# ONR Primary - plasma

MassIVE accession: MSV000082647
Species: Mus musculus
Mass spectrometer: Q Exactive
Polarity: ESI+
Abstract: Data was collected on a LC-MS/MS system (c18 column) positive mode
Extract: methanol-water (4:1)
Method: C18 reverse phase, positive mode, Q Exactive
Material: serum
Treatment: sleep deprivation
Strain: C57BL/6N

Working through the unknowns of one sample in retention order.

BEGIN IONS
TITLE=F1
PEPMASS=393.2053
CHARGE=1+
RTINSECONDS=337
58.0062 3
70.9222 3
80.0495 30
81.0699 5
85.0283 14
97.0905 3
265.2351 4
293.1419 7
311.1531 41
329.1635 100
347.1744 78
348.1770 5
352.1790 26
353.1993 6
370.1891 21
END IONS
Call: Fragments with one fitting formula: 85.0283 C4H5O2+, 81.0699 C6H9+, 80.0495 C5H6N+. No formula scored well. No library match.

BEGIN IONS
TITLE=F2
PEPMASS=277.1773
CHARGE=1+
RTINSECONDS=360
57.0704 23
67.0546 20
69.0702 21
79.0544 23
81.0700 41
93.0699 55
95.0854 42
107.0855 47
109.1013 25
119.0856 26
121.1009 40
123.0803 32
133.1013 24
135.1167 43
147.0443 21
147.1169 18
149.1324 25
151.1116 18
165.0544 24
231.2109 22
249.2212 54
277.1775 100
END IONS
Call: Tentative composition C15H26NaO3+. Another ion of the same compound would help confirm this. Estimated probability 0.68.
Peak formulas, by exact mass: 57.0704 C4H9+; 67.0546 C5H7+; 69.0702 C5H9+; 79.0544 C6H7+; 81.0700 C6H9+; 93.0699 C7H9+; 95.0854 C7H11+; 107.0855 C8H11+; 109.1013 C8H13+; 119.0856 C9H11+; 121.1009 C9H13+; 123.0803 C8H11O+; 133.1013 C10H13+; 135.1167 C10H15+; 147.1169 C11H15+; 149.1324 C11H17+; 151.1116 C10H15O+; 277.1775 C15H26NaO3+ precursor

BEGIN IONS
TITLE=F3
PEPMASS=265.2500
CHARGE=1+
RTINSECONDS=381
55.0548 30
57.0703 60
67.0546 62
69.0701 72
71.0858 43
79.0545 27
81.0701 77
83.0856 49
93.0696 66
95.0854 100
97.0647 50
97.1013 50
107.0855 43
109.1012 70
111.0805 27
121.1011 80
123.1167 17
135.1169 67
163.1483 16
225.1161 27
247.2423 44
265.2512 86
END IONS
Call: Fragments with one fitting formula: 71.0858 C5H11+, 57.0703 C4H9+, 55.0548 C4H7+. Candidate ion formulas, none certain: C16H34NaO+ (92% of fragment height). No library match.

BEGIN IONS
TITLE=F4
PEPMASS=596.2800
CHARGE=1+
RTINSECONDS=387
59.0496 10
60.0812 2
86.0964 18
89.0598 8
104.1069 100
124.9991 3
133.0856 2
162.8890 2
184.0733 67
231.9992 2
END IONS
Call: Candidate ion formulas, none certain: C24H48NNaO12P+ (89% of fragment height). The first would be C24H48NO12P as [M+Na]+. If C24H48NNaO12P+: assigned ions: 104.1069 C5H14NO+, 89.0598 C4H9O2+, 86.0964 C5H12N+, 59.0496 C3H7O+. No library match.

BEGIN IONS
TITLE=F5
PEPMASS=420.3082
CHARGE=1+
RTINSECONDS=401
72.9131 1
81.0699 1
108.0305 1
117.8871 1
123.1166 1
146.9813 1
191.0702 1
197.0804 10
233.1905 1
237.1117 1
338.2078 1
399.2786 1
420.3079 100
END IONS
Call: Tentative composition C23H43NNaO4+. Another ion of the same compound would help confirm this. Estimated probability 0.68.
Peak formulas, by exact mass: 81.0699 C6H9+; 123.1166 C9H15+; 197.0804 C10H13O4+; 233.1905 C16H25O+; 420.3079 C23H43NNaO4+ precursor

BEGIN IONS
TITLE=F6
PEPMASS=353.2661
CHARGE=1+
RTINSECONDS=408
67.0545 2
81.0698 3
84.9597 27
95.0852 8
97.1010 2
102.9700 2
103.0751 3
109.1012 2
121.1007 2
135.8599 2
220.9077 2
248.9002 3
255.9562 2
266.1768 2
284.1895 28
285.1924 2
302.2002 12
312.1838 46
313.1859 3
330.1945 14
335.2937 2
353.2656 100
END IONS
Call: Tentative composition C19H38NaO4+. Another ion of the same compound would help confirm this. Much of the strong signal is not assigned to this ion.

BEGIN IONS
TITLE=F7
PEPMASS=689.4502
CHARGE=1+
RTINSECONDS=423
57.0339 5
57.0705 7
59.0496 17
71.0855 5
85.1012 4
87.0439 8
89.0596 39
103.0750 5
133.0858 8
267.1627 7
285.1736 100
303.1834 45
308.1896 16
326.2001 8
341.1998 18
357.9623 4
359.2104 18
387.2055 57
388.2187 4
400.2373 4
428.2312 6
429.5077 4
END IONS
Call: Fragments with one fitting formula: 133.0858 C6H13O3+, 89.0596 C4H9O2+, 87.0439 C4H7O2+, 71.0855 C5H11+, 59.0496 C3H7O+, 57.0705 C4H9+. No formula scored well. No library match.

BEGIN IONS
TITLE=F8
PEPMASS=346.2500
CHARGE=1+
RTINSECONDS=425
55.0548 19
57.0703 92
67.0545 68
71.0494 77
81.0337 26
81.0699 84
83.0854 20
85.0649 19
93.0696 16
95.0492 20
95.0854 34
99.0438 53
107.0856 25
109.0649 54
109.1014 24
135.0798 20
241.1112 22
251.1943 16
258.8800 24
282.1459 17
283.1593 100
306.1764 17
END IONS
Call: Fragments with one fitting formula: 109.1014 C8H13+, 109.0649 C7H9O+, 107.0856 C8H11+, 99.0438 C5H7O2+, 95.0854 C7H11+, 95.0492 C6H7O+, 93.0696 C7H9+, 85.0649 C5H9O+, 83.0854 C6H11+, 81.0699 C6H9+, 81.0337 C5H5O+, 71.0494 C4H7O+, 67.0545 C5H7+, 57.0703 C4H9+, 55.0548 C4H7+. No formula scored well. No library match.

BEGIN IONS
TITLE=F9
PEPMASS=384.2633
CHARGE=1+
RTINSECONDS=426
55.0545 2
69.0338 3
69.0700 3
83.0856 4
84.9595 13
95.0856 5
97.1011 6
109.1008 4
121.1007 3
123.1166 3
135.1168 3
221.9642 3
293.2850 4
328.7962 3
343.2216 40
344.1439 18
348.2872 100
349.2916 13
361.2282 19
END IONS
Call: Precursor loses HCl to 348.2872. Fragments with one fitting formula: 97.1011 C7H13+, 95.0856 C7H11+. No formula scored well. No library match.

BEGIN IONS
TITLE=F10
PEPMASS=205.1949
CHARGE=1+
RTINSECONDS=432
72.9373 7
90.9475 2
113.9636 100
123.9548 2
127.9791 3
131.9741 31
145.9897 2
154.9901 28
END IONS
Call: Tentative composition C15H25+. Another ion of the same compound would help confirm this. Much of the strong signal is not assigned to this ion.

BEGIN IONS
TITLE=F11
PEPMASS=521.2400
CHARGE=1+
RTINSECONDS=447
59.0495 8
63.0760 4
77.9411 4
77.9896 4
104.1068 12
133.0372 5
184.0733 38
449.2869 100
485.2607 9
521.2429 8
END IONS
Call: Fragments with one fitting formula: 104.1068 C5H14NO+, 59.0495 C3H7O+. No formula scored well. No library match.

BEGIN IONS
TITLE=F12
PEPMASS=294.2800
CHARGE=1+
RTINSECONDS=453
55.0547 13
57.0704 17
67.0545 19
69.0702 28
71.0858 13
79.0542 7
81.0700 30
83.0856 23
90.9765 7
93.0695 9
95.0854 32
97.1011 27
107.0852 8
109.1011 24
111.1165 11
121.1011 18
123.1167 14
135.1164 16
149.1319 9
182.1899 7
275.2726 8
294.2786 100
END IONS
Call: Candidate ion formulas, none certain: C19H36NO+ (97% of fragment height). If C19H36NO+: main product ions: 182.1899 C12H24N+, 149.1319 C11H17+, 135.1164 C10H15+, 123.1167 C9H15+, 121.1011 C9H13+, 111.1165 C8H15+, 109.1011 C8H13+, 107.0852 C8H11+, 97.1011 C7H13+, 95.0854 C7H11+, 93.0695 C7H9+, 83.0856 C6H11+, 81.0700 C6H9+, 79.0542 C6H7+, 71.0858 C5H11+, 69.0702 C5H9+, 67.0545 C5H7+, 57.0704 C4H9+, 55.0547 C4H7+. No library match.

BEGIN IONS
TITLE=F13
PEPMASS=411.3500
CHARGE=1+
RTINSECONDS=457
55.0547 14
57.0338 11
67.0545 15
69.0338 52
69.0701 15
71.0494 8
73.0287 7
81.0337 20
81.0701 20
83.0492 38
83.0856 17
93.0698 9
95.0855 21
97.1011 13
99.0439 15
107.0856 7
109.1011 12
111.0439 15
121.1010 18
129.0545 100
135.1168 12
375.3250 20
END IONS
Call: Fragments with one fitting formula: 135.1168 C10H15+, 129.0545 C6H9O3+, 121.1010 C9H13+, 111.0439 C6H7O2+, 109.1011 C8H13+, 107.0856 C8H11+, 99.0439 C5H7O2+, 97.1011 C7H13+, 95.0855 C7H11+, 93.0698 C7H9+, 83.0856 C6H11+, 83.0492 C5H7O+, 81.0701 C6H9+, 81.0337 C5H5O+, 73.0287 C3H5O2+, 71.0494 C4H7O+, 69.0701 C5H9+, 69.0338 C4H5O+, 67.0545 C5H7+, 57.0338 C3H5O+, 55.0547 C4H7+. No formula scored well. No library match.

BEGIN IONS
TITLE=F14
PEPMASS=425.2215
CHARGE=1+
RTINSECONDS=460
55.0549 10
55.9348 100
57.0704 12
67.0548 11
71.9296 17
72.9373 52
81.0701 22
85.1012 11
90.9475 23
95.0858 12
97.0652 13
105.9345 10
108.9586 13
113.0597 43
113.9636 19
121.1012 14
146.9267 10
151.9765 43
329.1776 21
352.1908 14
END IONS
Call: Fragments with one fitting formula: 121.1012 C9H13+, 113.0597 C6H9O2+, 97.0652 C6H9O+, 95.0858 C7H11+, 85.1012 C6H13+, 81.0701 C6H9+, 67.0548 C5H7+, 57.0704 C4H9+, 55.0549 C4H7+. No formula scored well. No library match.

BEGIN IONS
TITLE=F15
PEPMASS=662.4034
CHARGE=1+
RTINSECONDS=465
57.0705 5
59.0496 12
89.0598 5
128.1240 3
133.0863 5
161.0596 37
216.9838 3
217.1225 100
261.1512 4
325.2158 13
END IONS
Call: Fragments with one fitting formula: 89.0598 C4H9O2+, 59.0496 C3H7O+, 57.0705 C4H9+. Candidate ion formulas, none certain: C40H56NO7+ (90% of fragment height). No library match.

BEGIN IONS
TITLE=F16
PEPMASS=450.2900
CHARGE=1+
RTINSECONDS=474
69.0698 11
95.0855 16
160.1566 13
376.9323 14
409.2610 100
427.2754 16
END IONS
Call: Fragments with one fitting formula: 95.0855 C7H11+, 69.0698 C5H9+. No formula scored well. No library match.

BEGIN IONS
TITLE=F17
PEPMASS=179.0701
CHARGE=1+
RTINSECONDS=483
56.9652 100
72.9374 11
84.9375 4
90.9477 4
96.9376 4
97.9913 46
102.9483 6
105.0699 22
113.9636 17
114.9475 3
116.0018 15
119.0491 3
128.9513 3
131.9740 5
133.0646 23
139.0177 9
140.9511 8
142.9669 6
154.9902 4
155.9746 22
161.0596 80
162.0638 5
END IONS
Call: Ion C10H11O3+, likely [M+H]+ of C10H10O3; structure open. Much of the strong signal is not assigned to this ion.

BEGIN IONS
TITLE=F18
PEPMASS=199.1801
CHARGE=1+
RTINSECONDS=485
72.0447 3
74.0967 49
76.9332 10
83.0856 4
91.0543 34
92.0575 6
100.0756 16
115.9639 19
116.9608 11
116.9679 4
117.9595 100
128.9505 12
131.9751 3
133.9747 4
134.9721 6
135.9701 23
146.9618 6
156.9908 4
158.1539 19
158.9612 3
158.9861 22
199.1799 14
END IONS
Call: Tentative composition C11H23N2O+. Much of the strong signal is not assigned to this ion.

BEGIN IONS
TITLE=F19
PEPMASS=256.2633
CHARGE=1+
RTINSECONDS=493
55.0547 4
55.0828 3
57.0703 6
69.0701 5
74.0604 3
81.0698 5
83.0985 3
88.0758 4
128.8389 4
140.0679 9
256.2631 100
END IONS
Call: Ion C16H34NO+, likely [M+H]+ of C16H33NO; structure open. Estimated probability 0.83.
Peak formulas, by exact mass: 55.0547 C4H7+; 57.0703 C4H9+; 69.0701 C5H9+; 74.0604 C3H8NO+; 81.0698 C6H9+; 88.0758 C4H10NO+; 256.2631 C16H34NO+ precursor
Ranked candidates for C16H33NO [M+H]+: Palmitamide, CCCCCCCCCCCCCCCC(N)=O (0.30); something else (0.70)

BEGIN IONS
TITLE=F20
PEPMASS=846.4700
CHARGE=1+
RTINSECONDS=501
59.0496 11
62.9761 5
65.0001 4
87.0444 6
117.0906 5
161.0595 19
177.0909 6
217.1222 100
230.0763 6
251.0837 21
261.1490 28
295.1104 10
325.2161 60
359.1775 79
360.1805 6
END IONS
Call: Fragments with one fitting formula: 87.0444 C4H7O2+, 59.0496 C3H7O+. No formula scored well. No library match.

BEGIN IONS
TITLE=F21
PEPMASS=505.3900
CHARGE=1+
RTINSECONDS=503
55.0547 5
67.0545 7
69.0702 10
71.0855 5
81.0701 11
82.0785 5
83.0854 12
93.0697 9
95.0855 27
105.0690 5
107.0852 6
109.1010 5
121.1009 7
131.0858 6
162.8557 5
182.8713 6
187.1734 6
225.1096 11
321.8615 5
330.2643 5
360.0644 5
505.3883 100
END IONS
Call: Tentative composition C31H53O5+.
Peak formulas, by exact mass: 55.0547 C4H7+; 67.0545 C5H7+; 69.0702 C5H9+; 71.0855 C5H11+; 81.0701 C6H9+; 83.0854 C6H11+; 93.0697 C7H9+; 95.0855 C7H11+; 105.0690 C8H9+; 107.0852 C8H11+; 109.1010 C8H13+; 121.1009 C9H13+; 131.0858 C10H11+; 505.3883 C31H53O5+ precursor

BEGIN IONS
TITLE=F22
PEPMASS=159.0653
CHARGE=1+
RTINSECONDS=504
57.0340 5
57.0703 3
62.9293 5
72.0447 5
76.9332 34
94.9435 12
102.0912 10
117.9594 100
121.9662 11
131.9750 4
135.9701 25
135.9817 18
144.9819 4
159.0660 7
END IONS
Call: Likely inorganic or metal-containing ion. Estimated probability 0.80.
